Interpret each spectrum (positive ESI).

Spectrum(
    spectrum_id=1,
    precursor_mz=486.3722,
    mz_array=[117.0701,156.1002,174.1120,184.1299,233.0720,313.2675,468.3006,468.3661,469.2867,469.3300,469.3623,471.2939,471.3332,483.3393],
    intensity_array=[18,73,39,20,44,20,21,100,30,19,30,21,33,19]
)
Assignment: Neutral losses: H2O to 468.3661. tR 7.4 min.

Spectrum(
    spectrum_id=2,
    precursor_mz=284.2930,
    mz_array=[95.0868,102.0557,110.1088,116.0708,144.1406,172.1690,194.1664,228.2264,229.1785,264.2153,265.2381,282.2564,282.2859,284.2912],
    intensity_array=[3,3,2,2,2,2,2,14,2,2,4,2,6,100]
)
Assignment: Unknown. tR 7.4 min.

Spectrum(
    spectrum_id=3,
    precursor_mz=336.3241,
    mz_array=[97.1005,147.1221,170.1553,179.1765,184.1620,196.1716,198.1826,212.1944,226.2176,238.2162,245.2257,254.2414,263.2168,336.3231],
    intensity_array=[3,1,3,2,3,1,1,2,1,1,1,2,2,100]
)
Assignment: Low-mass fragments fit 97.1005 C7H13+. tR 7.7 min.

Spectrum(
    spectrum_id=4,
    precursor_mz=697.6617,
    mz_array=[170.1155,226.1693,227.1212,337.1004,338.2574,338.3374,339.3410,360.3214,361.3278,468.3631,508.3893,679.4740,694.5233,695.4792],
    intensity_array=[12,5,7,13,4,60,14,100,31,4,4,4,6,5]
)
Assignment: Ion C44H86N2NaO2+, likely [2M+Na]+ of C22H43NO; structure open. Another ion of the same compound would help confirm this. (p = 0.85). tR 8.1 min.
Peak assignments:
360.3214 C22H43NNaO+
170.1155 C7H17NNaO2+

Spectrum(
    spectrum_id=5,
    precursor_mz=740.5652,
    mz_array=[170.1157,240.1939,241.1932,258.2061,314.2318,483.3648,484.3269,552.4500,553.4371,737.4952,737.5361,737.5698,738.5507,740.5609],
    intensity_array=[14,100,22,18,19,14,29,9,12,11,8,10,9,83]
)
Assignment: Tentative formulas, best first: C40H79NNaO9+ 0.11. tR 8.6 min.

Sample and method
Sample origin: Homo sapiens
Acquired on: maXis
Study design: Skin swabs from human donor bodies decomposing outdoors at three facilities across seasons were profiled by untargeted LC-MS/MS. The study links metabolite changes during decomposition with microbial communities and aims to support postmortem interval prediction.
Treatment: decomposition of donor body outdoors
Clinical group: deceased
Extract: 80% methanol
Method: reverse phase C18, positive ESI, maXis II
Material: skin swab
Data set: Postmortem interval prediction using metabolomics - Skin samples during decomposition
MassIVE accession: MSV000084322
